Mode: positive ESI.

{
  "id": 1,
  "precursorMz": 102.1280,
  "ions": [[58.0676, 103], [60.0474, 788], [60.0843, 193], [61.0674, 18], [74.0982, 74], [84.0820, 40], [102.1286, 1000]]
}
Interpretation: Best ion formula, uncertain: C6H16N+. RT = 3.7 min

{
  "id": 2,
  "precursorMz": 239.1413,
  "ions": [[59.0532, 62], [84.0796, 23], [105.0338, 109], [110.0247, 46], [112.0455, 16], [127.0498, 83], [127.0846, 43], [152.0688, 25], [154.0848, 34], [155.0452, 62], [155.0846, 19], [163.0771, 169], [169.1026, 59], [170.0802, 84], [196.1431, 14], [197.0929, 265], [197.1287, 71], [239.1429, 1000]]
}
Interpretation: Low-mass fragments fit 110.0247 C5H4NO2+. RT = 3.7 min

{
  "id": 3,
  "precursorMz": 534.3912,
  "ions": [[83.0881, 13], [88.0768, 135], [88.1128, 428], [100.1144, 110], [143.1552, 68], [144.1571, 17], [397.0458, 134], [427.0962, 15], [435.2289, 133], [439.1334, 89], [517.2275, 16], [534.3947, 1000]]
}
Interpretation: Low-mass fragments fit 143.1552 C8H19N2+, 88.1128 C5H14N+. RT = 3.7 min

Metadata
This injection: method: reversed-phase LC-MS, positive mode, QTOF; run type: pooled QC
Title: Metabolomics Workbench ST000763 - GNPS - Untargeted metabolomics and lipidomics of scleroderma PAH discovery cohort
